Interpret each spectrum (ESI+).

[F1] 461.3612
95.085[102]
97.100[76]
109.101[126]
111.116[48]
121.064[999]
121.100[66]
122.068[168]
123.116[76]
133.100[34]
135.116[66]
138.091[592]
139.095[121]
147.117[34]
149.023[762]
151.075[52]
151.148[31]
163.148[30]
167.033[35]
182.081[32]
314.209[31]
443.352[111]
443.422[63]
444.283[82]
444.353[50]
Likely formula C29H48O4 ([M+H]+, ion C29H49O4+). RT 16.7 min.
Peaks: 95.085: C7H11+; 97.100: C7H13+; 109.101: C8H13+; 111.116: C8H15+; 121.064: C8H9O+; 121.100: C9H13+; 123.116: C9H15+; 135.116: C10H15+; 149.023: C8H5O3+; 151.075: C9H11O2+

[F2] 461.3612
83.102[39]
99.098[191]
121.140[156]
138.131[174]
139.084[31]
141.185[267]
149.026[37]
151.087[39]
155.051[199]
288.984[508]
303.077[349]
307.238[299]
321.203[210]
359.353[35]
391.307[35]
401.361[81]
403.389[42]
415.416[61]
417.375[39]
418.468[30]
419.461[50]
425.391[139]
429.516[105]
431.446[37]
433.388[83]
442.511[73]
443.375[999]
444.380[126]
Ion formula C29H49O4+; adduct and structure open. A better scan would help confirm this. Much of the strong signal is not assigned to this ion. RT 16.7 min.

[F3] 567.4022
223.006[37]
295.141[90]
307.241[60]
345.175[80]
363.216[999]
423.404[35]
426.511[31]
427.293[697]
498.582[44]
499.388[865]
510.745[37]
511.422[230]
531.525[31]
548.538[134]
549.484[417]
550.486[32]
Tentative composition C36H55O5+. Much of the strong signal is not assigned to this ion. RT 16.6 min.

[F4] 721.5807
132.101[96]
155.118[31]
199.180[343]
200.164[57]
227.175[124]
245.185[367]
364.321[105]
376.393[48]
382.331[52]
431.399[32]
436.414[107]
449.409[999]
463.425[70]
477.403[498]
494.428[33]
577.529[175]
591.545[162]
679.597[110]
By mass alone: 132.101 C6H14NO2+. Ranked ion formulas (unconfirmed): C41H77N4O6+ 0.18. RT 16.7 min.

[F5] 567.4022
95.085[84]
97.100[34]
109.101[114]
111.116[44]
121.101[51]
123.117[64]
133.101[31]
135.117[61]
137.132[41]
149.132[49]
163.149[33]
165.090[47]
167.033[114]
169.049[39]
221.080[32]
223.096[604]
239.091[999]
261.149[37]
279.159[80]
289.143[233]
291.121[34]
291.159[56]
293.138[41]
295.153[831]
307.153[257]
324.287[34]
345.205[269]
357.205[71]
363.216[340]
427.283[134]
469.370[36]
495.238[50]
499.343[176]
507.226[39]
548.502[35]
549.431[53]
Tentatively Furoadhyperforin B, CCC(C)C(=O)C12C(=O)C3=C(OC(C(C)(C)O)C3)C(CC=C(C)C)(CC(CC=C(C)C)C1(C)CCC=C(C)C)C2=O or a related isomer (C36H54O5, [M+H]+). Class: Prenol lipids. RT 16.6 min.
Peaks: 95.085: C7H11+; 109.101: C8H13+; 111.116: C8H15+; 121.101: C9H13+; 123.117: C9H15+; 135.117: C10H15+; 137.132: C10H17+; 149.132: C11H17+; 165.090: C10H13O2+; 167.033: C8H7O4+; 223.096: C12H15O4+; 239.091: C12H15O5+; 279.159: C16H23O4+; 289.143: C17H21O4+; 291.159: C17H23O4+; 293.138: C16H21O5+; 295.153: C16H23O5+; 307.153: C17H23O5+; 345.205: C21H29O4+; 357.205: C22H29O4+; 363.216: C21H31O5+; 427.283: C27H39O4+ (C9H16O lost)

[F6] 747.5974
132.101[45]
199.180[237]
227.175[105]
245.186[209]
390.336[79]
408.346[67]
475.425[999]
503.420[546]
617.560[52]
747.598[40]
Ranked ion formulas (unconfirmed): C41H84N2O7P+ 0.58. The first would be C41H83N2O7P as [M+H]+. Assuming C41H84N2O7P+: fragments: 503.420 C29H60O4P+, 475.425 C28H60O3P+, 408.346 C25H46NO3+, 390.336 C25H44NO2+, 245.186 C12H25N2O3+, 227.175 C12H23N2O2+, 199.180 C11H23N2O+, 132.101 C6H14NO2+. RT 16.7 min.

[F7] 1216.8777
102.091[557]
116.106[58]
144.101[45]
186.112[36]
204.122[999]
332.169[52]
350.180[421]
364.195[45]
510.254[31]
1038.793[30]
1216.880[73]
By mass alone: 116.106 C6H14NO+, 102.091 C5H12NO+. RT 16.6 min.

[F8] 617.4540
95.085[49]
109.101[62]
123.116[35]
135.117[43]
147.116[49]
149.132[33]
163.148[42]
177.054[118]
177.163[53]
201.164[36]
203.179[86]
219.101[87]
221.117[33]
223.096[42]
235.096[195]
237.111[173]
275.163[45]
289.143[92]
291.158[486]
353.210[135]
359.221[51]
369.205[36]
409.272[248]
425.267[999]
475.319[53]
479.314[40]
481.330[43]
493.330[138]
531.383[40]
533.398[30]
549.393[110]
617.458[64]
Mass differences fit C5H8 to 549.393. Ranked ion formulas (unconfirmed): C41H61O4+ 0.89. The first would be C41H60O4 as [M+H]+. Assuming C41H61O4+: peaks explained: 549.393 C36H53O4+, 493.330 C32H45O4+, 481.330 C31H45O4+, 479.314 C31H43O4+, 475.319 C32H43O3+, 425.267 C27H37O4+, 409.272 C27H37O3+, 359.221 C22H31O4+, 353.210 C23H29O3+, 291.158 C17H23O4+, 289.143 C17H21O4+, 275.163 C17H23O3+, 237.111 C13H17O4+, 235.096 C13H15O4+, 223.096 C12H15O4+, 219.101 C13H15O3+, 203.179 C15H23+, 177.163 C13H21+, 177.054 C10H9O3+, 163.148 C12H19+, 147.116 C11H15+, 135.117 C10H15+, 109.101 C8H13+, 95.085 C7H11+. RT 16.6 min.

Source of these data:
Source given for the study: soil microbial community
Acquired on: LTQ Orbitrap Velos Pro
Sample: method: LC-MS/MS positive mode, reversed-phase lipidomics; time: 30 min after wet-up; material: arid grassland soil; treatment: rewetting with water to 19% gravimetric water
Study: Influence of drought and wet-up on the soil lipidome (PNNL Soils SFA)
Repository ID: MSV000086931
